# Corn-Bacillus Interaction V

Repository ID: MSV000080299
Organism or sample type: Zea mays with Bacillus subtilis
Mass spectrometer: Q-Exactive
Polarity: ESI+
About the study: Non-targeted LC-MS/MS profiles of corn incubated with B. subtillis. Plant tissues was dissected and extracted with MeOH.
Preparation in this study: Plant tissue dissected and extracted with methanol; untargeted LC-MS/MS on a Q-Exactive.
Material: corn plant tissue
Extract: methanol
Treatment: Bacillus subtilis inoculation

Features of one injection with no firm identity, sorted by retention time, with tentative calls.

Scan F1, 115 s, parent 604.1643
(185.042, 7) = C6H10NaO5+; (218.046, 8); (248.053, 6) = C10H11NNaO5+; (294.029, 4); (312.038, 3); (379.100, 11) = C16H20NaO9+; (380.028, 3); (380.050, 5); (380.095, 100) = C15H19NNaO9+; (381.099, 11)
Call: C26H31NNaO14+; most likely C26H31NO14 as [M+Na]+. No structure assigned. Confidence 0.72.

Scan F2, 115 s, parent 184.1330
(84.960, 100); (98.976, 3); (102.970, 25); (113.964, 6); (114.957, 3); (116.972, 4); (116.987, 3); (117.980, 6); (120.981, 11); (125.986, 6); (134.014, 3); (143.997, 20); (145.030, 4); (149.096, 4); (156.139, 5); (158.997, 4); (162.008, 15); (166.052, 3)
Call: The ion is C10H18NO2+. Another ion of the same compound would help confirm this. Some main peaks are unassigned, so the spectrum may be mixed.

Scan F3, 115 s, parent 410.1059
(185.042, 9) = C6H10NaO5+; (203.052, 3) = C6H12NaO6+; (230.042, 2) = C10H9NNaO4+ loss of C6H12O6; (248.053, 38) = C10H11NNaO5+ loss of C6H10O5; (249.056, 5); (266.982, 2); (395.083, 1); (410.106, 100) = C16H21NNaO10+ precursor
Call: Tentatively COc1ccc2c(c1OC)OC(OC1OC(CO)C(O)C(O)C1O)C(=O)N2 or a related isomer (C16H21NO10, [M+Na]+). Confidence 0.51.
Ranked candidates for C16H21NO10 [M+Na]+: COc1ccc2c(c1OC)OC(OC1OC(CO)C(O)C(O)C1O)C(=O)N2 0.42 | CON1C(=O)C(OC2OC(CO)C(O)C(O)C2O)Oc2cc(CO)ccc21 0.03 | something else 0.55

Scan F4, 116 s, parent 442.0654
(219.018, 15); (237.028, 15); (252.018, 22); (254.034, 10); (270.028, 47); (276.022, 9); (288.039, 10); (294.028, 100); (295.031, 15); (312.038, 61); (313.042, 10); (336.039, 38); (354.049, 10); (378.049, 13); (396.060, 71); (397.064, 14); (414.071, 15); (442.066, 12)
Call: Precursor loses CO to 414.071, CH2O2 to 396.060, CH2O2 + H2O to 378.049.

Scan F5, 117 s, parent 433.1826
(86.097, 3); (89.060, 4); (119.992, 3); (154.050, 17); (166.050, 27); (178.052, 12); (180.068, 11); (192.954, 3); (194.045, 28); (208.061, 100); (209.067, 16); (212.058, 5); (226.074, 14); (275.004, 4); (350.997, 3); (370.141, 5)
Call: Small ions: 154.050 C7H8NO3+. Formula candidates: C18H29N2O10+ (82% of fragment height).

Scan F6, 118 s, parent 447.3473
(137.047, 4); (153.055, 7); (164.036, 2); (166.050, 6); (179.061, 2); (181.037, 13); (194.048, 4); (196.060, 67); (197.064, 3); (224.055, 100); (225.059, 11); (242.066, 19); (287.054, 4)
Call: The ion is C28H47O4+. This scan alone may not settle the call. Some main peaks are unassigned, so the spectrum may be mixed.

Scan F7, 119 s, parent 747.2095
(95.049, 3); (110.060, 5) = C6H8NO+; (122.060, 3); (123.044, 4); (138.055, 5) = C7H8NO2+; (166.050, 90) = C8H8NO3+; (167.053, 8); (194.045, 100) = C9H8NO4+; (195.048, 11); (212.055, 35) = C9H10NO5+; (213.059, 4)
Call: Ion formula probably C30H39N2O20+. Class: Organooxygen compounds. Confidence 0.88.
Ranked candidates for C15H19NO10 [2M+H]+: DIMBOA + O-Hex, COc1ccc2c(c1)OC(OC1OC(CO)C(O)C(O)C1O)C(=O)N2O 0.30 | something else 0.70

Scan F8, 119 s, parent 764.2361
(85.029, 4) = C4H5O2+; (95.049, 2); (110.060, 3); (122.060, 2); (123.044, 3); (138.055, 4) = C7H8NO2+; (166.050, 91) = C8H8NO3+; (167.053, 8); (194.045, 100) = C9H8NO4+; (195.048, 10); (212.055, 65) = C9H10NO5+; (213.059, 7); (294.028, 2)
Call: Ion formula probably C30H42N3O20+. Another ion of the same compound would help confirm this. Confidence 0.67.

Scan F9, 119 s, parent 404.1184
(110.036, 3); (123.044, 4) = C7H7O2+; (125.060, 4); (136.039, 3); (137.047, 15) = C7H7NO2+•; (153.055, 10) = C8H9O3+; (164.034, 4); (166.014, 4); (168.066, 4); (179.058, 6); (180.029, 3); (181.037, 23) = C8H7NO4+•; (182.040, 3); (196.060, 78) = C9H10NO4+; (197.064, 10); (224.055, 100) = C10H10NO5+ loss of C6H12O6; (225.059, 15); (242.066, 4)
Call: Tentatively COc1ccc2c(c1OC)OC(OC1OC(CO)C(O)C(O)C1O)C(=O)N2O or a related isomer (C16H21NO11, [M+H]+). Class: Organooxygen compounds. Confidence 0.58.
Ranked candidates for C16H21NO11 [M+H]+: COc1ccc2c(c1OC)OC(OC1OC(CO)C(O)C(O)C1O)C(=O)N2O 0.58 | COc1cc2c(cc1OC)N(O)C(=O)C(OC1OC(CO)C(O)C(O)C1O)O2 (in silico) 0.03 | something else 0.39

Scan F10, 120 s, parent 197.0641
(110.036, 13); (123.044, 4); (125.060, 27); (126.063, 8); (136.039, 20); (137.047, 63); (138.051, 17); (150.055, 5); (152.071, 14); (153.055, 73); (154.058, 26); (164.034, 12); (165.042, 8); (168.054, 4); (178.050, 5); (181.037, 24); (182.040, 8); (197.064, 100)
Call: C9H10NO4+; most likely C9H9NO4 as [M+H]+. No structure assigned. What was isolated is the M+1 isotope of that ion. Confidence 0.91.

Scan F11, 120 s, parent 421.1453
(85.028, 2); (137.047, 7); (153.054, 7) = C8H9O3+; (164.034, 2); (168.065, 2); (179.058, 3); (181.037, 15) = C8H7NO4+•; (196.060, 69) = C9H10NO4+; (197.064, 8); (224.055, 100) = C10H10NO5+ loss of C6H15NO6; (225.059, 15); (242.066, 15) = C10H12NO6+ loss of C6H13NO5; (243.069, 2)
Call: Likely COc1ccc2c(c1OC)OC(OC1OC(CO)C(O)C(O)C1O)C(=O)N2O or a close isomer (C16H21NO11, [M+NH4]+). Confidence 0.72.
Ranked candidates for C16H21NO11 [M+NH4]+: COc1ccc2c(c1OC)OC(OC1OC(CO)C(O)C(O)C1O)C(=O)N2O 0.72 | something else 0.28

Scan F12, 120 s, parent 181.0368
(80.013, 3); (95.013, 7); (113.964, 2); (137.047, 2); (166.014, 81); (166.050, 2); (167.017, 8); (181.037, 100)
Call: Probably not a sample metabolite as such: calcium adduct ion, CaC2H11N3O4+. Confidence 0.57.

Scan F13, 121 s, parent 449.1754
(137.048, 5); (153.055, 6) = C8H9O3+; (164.034, 2); (181.037, 12) = C8H7NO4+•; (196.060, 64) = C9H10NO4+; (197.064, 9); (224.056, 100) = C10H10NO5+; (225.059, 18); (226.061, 3); (242.066, 21) = C10H12NO6+; (243.069, 4); (447.346, 3)
Call: C18H29N2O11+; most likely C18H25NO11 as [M+NH4]+. No structure assigned. Confidence 0.75.

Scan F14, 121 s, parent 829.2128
(169.047, 2); (185.042, 61) = C6H10NaO5+; (186.046, 4); (191.055, 13) = C7H11O6+; (203.053, 14) = C6H12NaO6+; (218.043, 3); (231.048, 37) = C7H12NaO7+; (232.051, 4); (246.038, 3); (409.099, 3); (426.101, 100) = C16H21NNaO11+; (427.104, 20); (428.107, 3)
Call: Ion formula probably C32H42N2NaO22+. Class: Organooxygen compounds. Confidence 0.54.

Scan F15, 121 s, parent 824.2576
(137.047, 3); (153.054, 4) = C8H9O3+; (164.034, 2); (181.037, 11) = C8H7NO4+•; (196.060, 63) = C9H10NO4+; (197.064, 6); (224.055, 100) = C10H10NO5+; (225.059, 13); (242.066, 48) = C10H12NO6+; (243.069, 6)
Call: Tentatively COc1ccc2c(c1OC)OC(OC1OC(CO)C(O)C(O)C1O)C(=O)N2O or a related isomer (C16H21NO11, [2M+NH4]+). Class: Organooxygen compounds. Another ion of the same compound would help confirm this. Confidence 0.65.

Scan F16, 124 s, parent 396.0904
(149.062, 2); (161.047, 3); (169.049, 4); (185.042, 100) = C6H10NaO5+; (186.046, 8); (203.053, 18) = C6H12NaO6+ loss of C9H7NO4; (216.027, 4); (231.027, 2); (231.048, 43) = C7H12NaO7+ loss of C8H7NO3; (232.054, 4); (379.088, 6); (396.090, 12) = C15H19NNaO10+ precursor
Call: Likely DIMBOA + O-Hex, COc1ccc2c(c1)OC(OC1OC(CO)C(O)C(O)C1O)C(=O)N2O or a close isomer (C15H19NO10, [M+Na]+). Confidence 0.85.
Ranked candidates for C15H19NO10 [M+Na]+: DIMBOA + O-Hex, COc1ccc2c(c1)OC(OC1OC(CO)C(O)C(O)C1O)C(=O)N2O 0.85 | something else 0.15

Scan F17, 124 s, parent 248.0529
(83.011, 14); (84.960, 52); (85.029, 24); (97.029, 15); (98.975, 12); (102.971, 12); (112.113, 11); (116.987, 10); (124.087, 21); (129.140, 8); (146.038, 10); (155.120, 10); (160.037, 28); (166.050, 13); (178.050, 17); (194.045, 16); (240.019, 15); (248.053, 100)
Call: The ion is C10H11NNaO5+. Another ion of the same compound would help confirm this.

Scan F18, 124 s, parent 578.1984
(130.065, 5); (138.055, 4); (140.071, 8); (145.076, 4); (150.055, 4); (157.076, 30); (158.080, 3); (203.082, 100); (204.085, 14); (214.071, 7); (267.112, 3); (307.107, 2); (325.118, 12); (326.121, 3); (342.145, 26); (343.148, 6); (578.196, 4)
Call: Small ions: 157.076 C10H9N2+, 140.071 C7H10NO2+, 130.065 C9H8N+. Formula candidates: C18H38N5O12P2+ (100% of fragment height).

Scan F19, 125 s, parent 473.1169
(83.011, 4) = C2H4NaO2+; (160.039, 5) = C9H6NO2+; (193.050, 3); (225.074, 4); (248.018, 3); (248.053, 100) = C10H11NNaO5+; (249.056, 13); (252.022, 2); (270.033, 2)
Call: Ion formula probably C20H22N2NaO10+. Confidence 0.57.

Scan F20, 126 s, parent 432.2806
(84.960, 5); (87.044, 5) = C4H7O2+; (89.060, 100) = C4H9O2+; (90.064, 4); (107.071, 2); (133.066, 3); (133.086, 67) = C6H13O3+; (134.089, 5); (166.050, 7) = C8H8NO3+; (177.112, 20) = C8H17O4+; (221.142, 3); (268.016, 3); (327.206, 2); (415.253, 18) = C18H39O10+ loss of NH3; (416.257, 4)
Call: [M+NH4]+ of C18H38O10, probably Nonaethylene glycol, OCCOCCOCCOCCOCCOCCOCCOCCOCCO. Confidence 0.87.
Ranked candidates for C18H38O10 [M+NH4]+: Nonaethylene glycol, OCCOCCOCCOCCOCCOCCOCCOCCOCCO 0.87 | something else 0.13

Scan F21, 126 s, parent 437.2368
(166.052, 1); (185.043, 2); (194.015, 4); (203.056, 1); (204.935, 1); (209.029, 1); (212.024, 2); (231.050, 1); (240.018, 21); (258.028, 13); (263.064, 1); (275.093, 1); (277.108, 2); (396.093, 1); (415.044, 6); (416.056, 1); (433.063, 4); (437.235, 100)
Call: The ion is C18H38NaO10+. Another ion of the same compound would help confirm this.

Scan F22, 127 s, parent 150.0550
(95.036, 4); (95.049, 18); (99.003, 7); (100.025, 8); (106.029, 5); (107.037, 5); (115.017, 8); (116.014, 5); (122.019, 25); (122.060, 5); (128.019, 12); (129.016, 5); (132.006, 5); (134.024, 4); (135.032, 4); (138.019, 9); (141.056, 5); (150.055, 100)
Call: Ion formula probably C8H8NO2+.

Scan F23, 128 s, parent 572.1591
(95.010, 18) = C3H4NaO2+; (113.021, 31) = C3H6NaO3+; (141.052, 30) = C5H10NaO3+; (157.047, 20) = C5H10NaO4+; (169.047, 36) = C6H10NaO4+; (185.042, 42) = C6H10NaO5+; (201.037, 72) = C6H10NaO6+; (202.044, 28); (203.053, 28) = C6H12NaO6+; (245.063, 26) = C8H14NaO7+; (259.079, 29) = C9H16NaO7+; (287.073, 25) = C10H16NaO8+; (331.100, 33) = C12H20NaO9+; (347.095, 100) = C12H20NaO10+; (348.100, 27); (393.100, 30) = C13H22NaO12+ loss of C9H9NO3; (541.140, 85) = C21H28NNaO14+•; (542.144, 30)
Call: Ion formula probably C22H31NNaO15+. Confidence 0.64.

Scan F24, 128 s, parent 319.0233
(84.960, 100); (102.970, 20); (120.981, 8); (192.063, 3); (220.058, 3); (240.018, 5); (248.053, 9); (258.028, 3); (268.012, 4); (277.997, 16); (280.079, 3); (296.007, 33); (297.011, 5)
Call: Probably not a sample metabolite as such: calcium adduct ion, CaC12H11N2O6+. Confidence 0.58.

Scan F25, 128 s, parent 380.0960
(85.029, 13) = C4H5O2+; (95.010, 11) = C3H4NaO2+; (96.018, 15); (97.028, 12) = C5H5O2+; (105.018, 10) = C3H5O4+; (113.021, 14) = C3H6NaO3+; (125.021, 11) = C4H6NaO3+; (127.038, 24); (141.052, 14) = C5H10NaO3+; (147.046, 8); (157.047, 15) = C5H10NaO4+; (158.055, 10); (169.047, 23) = C6H10NaO4+; (185.042, 18) = C6H10NaO5+ loss of C9H9NO4; (186.050, 12); (218.046, 16) = C11H8NO4+ loss of C4H11NaO5; (349.077, 30) = C14H16NNaO8+•; (380.095, 100) = C15H19NNaO9+ precursor
Call: C15H19NNaO9+; most likely C15H19NO9 as [M+Na]+. No structure assigned. Confidence 0.78.
Ranked candidates for C15H19NO9 [M+Na]+: CON1C(=O)C(OC2OC(CO)C(O)C(O)C2O)Oc2ccccc21 0.44 | COc1ccc2c(c1)OC(C1(O)COC(CO)C(O)C1O)C(=O)N2O 0.03 | something else 0.53
